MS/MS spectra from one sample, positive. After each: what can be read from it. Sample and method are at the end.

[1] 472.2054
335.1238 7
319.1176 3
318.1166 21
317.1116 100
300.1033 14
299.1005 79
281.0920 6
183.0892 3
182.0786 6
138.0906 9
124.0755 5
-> Best ion formula, uncertain: C24H30N3O7+. Confidence 0.51. tR 213 s.
Peak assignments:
- 124.0755: C7H10NO+
- 138.0906: C8H12NO+
- 281.0920: C16H13N2O3+
- 299.1005: C16H15N2O4+
- 317.1116: C16H17N2O5+

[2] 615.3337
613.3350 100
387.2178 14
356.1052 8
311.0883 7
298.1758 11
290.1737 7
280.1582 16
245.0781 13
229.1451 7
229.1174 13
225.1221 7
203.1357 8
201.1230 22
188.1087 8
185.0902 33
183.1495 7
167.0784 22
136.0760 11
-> Likely formula C27H46N6O10 ([M+H]+, ion C27H47N6O10+). This scan alone may not settle the call. Confidence 0.91. tR 214 s.
Peak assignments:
- 136.0760: C8H10NO+
- 183.1495: C10H19N2O+
- 201.1230: C9H17N2O3+
- 225.1221: C11H17N2O3+
- 229.1451: C13H17N4+
- 280.1582: C9H22N5O5+
- 290.1737: C17H24NO3+
- 298.1758: C14H24N3O4+

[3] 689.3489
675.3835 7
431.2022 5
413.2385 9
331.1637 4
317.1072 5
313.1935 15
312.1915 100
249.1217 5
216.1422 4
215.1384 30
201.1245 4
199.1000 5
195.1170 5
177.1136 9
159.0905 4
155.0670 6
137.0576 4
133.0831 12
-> Likely formula C33H48N6O10 ([M+H]+, ion C33H49N6O10+). This scan alone may not settle the call. Confidence 0.85. tR 215 s.
Peak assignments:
- 159.0905: C10H11N2+
- 177.1136: C9H13N4+
- 195.1170: C15H15+
- 215.1384: C10H19N2O3+
- 249.1217: C13H17N2O3+
Chance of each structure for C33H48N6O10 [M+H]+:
- CC(C)C(NC(=O)C1CCCN1C(=O)C1CCCN1C(=O)C(NC(=O)C(Cc1ccccc1)NC(=O)C(N)CCC(=O)O)C(C)O)C(=O)O (in silico) 0.17
- other 0.83

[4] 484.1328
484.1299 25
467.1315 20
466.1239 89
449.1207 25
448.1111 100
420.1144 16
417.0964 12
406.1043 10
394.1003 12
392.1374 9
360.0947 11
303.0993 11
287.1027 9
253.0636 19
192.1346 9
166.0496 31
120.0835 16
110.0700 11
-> Mass differences fit H2O to 466.1239, 2 H2O to 448.1111. Formula candidates: C23H22N3O9+ 0.25; C20H26N3O9S+ 0.11. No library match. tR 219 s.

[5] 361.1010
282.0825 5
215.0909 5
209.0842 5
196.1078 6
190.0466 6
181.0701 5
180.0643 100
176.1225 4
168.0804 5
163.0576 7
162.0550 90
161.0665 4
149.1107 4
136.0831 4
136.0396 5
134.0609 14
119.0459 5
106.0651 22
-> Likely formula C17H16N2O7 ([M+H]+, ion C17H17N2O7+). Confidence 0.86. tR 219 s.
Peak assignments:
- 106.0651: C7H8N+
- 119.0459: C3H7N2O3+
- 134.0609: C8H8NO+
- 136.0396: C7H6NO2+
- 162.0550: C9H8NO2+
- 168.0804: C12H10N+
- 180.0643: C9H10NO3+

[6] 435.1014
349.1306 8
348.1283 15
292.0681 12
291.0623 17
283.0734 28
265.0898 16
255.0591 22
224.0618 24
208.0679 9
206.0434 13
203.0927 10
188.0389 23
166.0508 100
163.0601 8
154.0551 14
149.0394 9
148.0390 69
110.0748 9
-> Best ion formula, uncertain: C19H19N2O10+. This scan alone may not settle the call. Confidence 0.76. tR 219 s.
Peak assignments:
- 148.0390: C8H6NO2+
- 163.0601: C6H11O5+
- 166.0508: C8H8NO3+
- 188.0389: C3H10NO8+
- 206.0434: C10H8NO4+
- 255.0591: C10H11N2O6+

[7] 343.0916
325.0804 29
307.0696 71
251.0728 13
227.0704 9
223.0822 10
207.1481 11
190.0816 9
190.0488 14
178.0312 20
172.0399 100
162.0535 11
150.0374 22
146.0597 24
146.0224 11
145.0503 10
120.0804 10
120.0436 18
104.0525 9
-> Likely formula C17H14N2O6 ([M+H]+, ion C17H15N2O6+). This scan alone may not settle the call. Confidence 0.87. tR 221 s.
Peak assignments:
- 120.0436: C7H6NO+
- 120.0804: C8H10N+
- 145.0503: C6H9O4+
- 146.0597: C9H8NO+
- 162.0535: C9H8NO2+
- 172.0399: C10H6NO2+
- 190.0488: C10H8NO3+
- 227.0704: C14H11O3+
- 307.0696: C17H11N2O4+ (loss of 2 H2O)
- 325.0804: C17H13N2O5+ (loss of H2O)

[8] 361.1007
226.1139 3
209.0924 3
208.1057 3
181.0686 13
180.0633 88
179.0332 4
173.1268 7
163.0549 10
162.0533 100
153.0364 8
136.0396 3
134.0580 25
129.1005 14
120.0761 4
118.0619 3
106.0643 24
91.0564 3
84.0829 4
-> Likely formula C17H16N2O7 ([M+H]+, ion C17H17N2O7+). Confidence 0.88. tR 224 s.
Peak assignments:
- 106.0643: C7H8N+
- 134.0580: C8H8NO+
- 162.0533: C9H8NO2+
- 180.0633: C9H10NO3+

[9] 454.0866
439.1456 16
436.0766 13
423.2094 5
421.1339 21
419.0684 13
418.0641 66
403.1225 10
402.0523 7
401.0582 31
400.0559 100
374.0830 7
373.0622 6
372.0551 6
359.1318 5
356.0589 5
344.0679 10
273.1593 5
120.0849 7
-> Mass differences fit H2O to 436.0766, 2 H2O to 418.0641, 3 H2O to 400.0559. No confident formula. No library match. tR 227 s.

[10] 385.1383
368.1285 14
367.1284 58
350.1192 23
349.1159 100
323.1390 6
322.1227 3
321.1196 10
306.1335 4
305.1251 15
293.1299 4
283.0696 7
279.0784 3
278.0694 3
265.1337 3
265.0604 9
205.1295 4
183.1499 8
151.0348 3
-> Mass differences fit H2O to 367.1284, 2 H2O to 349.1159. No confident formula. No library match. tR 235 s.

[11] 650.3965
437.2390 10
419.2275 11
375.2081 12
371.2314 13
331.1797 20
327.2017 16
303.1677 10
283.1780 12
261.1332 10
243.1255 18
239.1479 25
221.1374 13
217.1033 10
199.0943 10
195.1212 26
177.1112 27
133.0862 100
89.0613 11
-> Best ion formula, uncertain: C28H60NO15+. This scan alone may not settle the call. Confidence 0.71. tR 236 s.
Peak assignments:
- 133.0862: C6H13O3+
- 177.1112: C8H17O4+
- 195.1212: C8H19O5+
- 199.0943: C10H15O4+
- 221.1374: C10H21O5+
- 239.1479: C10H23O6+
- 261.1332: C12H21O6+
- 327.2017: C14H31O8+

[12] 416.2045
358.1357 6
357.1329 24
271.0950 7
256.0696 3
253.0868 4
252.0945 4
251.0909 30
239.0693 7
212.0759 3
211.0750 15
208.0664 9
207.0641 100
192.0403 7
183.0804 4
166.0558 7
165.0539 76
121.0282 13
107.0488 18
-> Best ion formula, uncertain: C23H30NO6+. Confidence 0.55. tR 238 s.
Peak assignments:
- 107.0488: C7H7O+
- 121.0282: C7H5O2+
- 165.0539: C9H9O3+
- 207.0641: C11H11O4+
- 211.0750: C14H11O2+
- 239.0693: C15H11O3+
- 251.0909: C13H15O5+
- 253.0868: C16H13O3+
- 271.0950: C16H15O4+
- 357.1329: C20H21O6+ (loss of C3H9N)

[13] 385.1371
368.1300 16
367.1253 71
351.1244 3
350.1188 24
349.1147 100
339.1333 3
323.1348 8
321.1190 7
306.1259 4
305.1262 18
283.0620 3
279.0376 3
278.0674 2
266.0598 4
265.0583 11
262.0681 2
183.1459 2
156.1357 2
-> Mass differences fit H2O to 367.1253, 2 H2O to 349.1147. Formula candidates: C18H20F3N2O4+ 0.34. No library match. tR 238 s.

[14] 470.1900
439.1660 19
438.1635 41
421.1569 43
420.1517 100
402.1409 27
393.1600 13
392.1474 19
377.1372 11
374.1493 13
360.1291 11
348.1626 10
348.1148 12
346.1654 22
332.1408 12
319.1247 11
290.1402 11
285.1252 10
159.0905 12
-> Mass differences fit CH4O to 438.1635, C6H6 to 392.1474. No confident formula. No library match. tR 239 s.

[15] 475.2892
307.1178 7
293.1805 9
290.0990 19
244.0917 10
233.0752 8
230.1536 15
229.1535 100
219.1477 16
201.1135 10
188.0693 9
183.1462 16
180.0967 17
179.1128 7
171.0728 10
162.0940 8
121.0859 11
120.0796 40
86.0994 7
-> Best ion formula, uncertain: C25H39N4O5+. Confidence 0.52. tR 239 s.
Peak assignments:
- 120.0796: C8H10N+
- 179.1128: C5H15N4O3+
- 180.0967: C5H14N3O4+
- 188.0693: C11H10NO2+
- 201.1135: C11H13N4+
- 219.1477: C13H19N2O+
- 229.1535: C11H21N2O3+
- 230.1536: C15H20NO+
- 244.0917: C9H14N3O5+
- 290.0990: C15H16NO5+
- 293.1805: C11H25N4O5+

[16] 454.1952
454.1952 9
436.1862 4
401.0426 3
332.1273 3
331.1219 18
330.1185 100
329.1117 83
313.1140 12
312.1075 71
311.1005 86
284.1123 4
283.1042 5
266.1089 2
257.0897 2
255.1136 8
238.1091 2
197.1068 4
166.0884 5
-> No confident formula. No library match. tR 241 s.

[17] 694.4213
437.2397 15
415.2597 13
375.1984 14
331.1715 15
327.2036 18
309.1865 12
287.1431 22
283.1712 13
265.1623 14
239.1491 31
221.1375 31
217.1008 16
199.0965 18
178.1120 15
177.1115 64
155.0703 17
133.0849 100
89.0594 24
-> Fragments with one fitting formula: 89.0594 C4H9O2+. Formula candidates: C34H65NO11P+ 0.13. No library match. tR 242 s.

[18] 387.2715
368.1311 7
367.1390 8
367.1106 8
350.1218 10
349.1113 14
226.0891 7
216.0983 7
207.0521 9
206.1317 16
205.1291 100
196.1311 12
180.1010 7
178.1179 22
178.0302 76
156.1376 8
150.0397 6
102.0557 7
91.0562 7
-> The ion is C20H36N4NaO2+. This scan alone may not settle the call. Confidence 0.94. tR 243 s.
Peak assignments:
- 102.0557: C4H8NO2+
- 156.1376: C9H18NO+
- 180.1010: C10H14NO2+
- 205.1291: C10H18N2NaO+
- 216.0983: C11H15NNaO2+

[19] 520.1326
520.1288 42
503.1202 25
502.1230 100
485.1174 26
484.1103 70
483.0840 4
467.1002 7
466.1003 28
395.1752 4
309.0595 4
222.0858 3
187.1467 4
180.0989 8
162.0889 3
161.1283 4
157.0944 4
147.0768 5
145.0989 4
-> Mass differences fit H2O to 502.1230, 2 H2O to 484.1103, 3 H2O to 466.1003. Formula candidates: C29H23NNaO7+ 0.79. Top candidate: [M+Na]+ of C29H23NO7. Under C29H23NNaO7+: assigned ions: 502.1230 C29H21NNaO6+, 147.0768 C8H12NaO+. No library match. tR 251 s.

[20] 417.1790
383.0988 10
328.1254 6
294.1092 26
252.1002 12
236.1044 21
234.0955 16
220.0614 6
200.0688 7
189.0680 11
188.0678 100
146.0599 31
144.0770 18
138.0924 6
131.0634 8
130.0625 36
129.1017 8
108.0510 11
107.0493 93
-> Likely formula C25H24N2O4 ([M+H]+, ion C25H25N2O4+). Confidence 0.94. tR 251 s.
Peak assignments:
- 107.0493: C7H7O+
- 129.1017: C6H13N2O+
- 138.0924: C8H12NO+
- 146.0599: C9H8NO+
- 189.0680: C15H9+
- 200.0688: C12H10NO2+
- 220.0614: C11H10NO4+
- 236.1044: C16H14NO+
- 252.1002: C16H14NO2+
- 294.1092: C18H16NO3+

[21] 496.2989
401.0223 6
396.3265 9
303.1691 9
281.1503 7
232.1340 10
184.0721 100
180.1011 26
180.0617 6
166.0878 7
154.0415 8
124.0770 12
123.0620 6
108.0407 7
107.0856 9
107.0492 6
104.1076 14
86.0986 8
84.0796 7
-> Best ion formula, uncertain: C23H47NO8P+. Confidence 0.64. tR 254 s.
Peak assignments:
- 84.0796: C5H10N+
- 104.1076: C5H14NO+
- 107.0492: C7H7O+
- 107.0856: C8H11+
- 180.1011: C10H14NO2+
- 184.0721: C5H15NO4P+
- 232.1340: C14H18NO2+
- 281.1503: C12H26O5P+
- 303.1691: C15H28O4P+

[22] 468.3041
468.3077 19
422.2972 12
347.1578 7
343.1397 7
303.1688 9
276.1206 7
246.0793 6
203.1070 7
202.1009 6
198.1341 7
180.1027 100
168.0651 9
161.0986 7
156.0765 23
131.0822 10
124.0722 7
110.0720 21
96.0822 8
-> Best ion formula, uncertain: C24H42N3O6+. This scan alone may not settle the call. Confidence 0.75. tR 262 s.
Peak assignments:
- 131.0822: C5H11N2O2+
- 156.0765: C6H10N3O2+
- 168.0651: C8H10NO3+
- 180.1027: C10H14NO2+
- 203.1070: C13H15O2+
- 276.1206: C10H18N3O6+
- 422.2972: C23H40N3O4+ (loss of CH2O2)
- 468.3077: C24H42N3O6+ precursor

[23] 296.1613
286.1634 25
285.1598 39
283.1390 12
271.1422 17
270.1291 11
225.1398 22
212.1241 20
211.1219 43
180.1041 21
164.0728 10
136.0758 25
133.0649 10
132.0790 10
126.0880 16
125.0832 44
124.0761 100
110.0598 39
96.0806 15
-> Fragments with one fitting formula: 96.0806 C6H10N+. Formula candidates: C12H27NO5P+ 0.09. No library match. tR 268 s.

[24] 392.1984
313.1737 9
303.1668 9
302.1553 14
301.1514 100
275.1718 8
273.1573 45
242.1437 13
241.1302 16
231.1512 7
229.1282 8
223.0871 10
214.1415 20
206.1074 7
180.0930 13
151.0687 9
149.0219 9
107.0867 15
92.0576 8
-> Fragments with one fitting formula: 107.0867 C8H11+. Formula candidates: C20H30N3O3S+ 0.13. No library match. tR 269 s.

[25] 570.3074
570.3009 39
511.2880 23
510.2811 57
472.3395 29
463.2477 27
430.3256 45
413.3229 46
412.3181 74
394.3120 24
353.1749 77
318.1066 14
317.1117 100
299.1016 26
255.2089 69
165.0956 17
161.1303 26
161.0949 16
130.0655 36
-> Best ion formula, uncertain: C29H48NO8S+. Confidence 0.70. tR 270 s.
Peak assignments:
- 130.0655: C9H8N+
- 161.0949: C11H13O+
- 161.1303: C12H17+
- 255.2089: C19H27+
- 353.1749: C19H29O4S+
- 412.3181: C27H42NO2+
- 463.2477: C26H39O5S+
- 472.3395: C29H46NO4+ (loss of H2O4S)
- 570.3009: C29H48NO8S+ precursor

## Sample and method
The study covers: Homo sapiens, Bacteria
Acquired on: Orbitrap Fusion
Preparation in this study: Fecal samples; TMT MS3 quantitative proteomics on Orbitrap Fusion; metabolomics by LC-MS/MS on Bruker Maxis qTOF.
Dataset: UC Severity Multiomics MSV000082094
Accession: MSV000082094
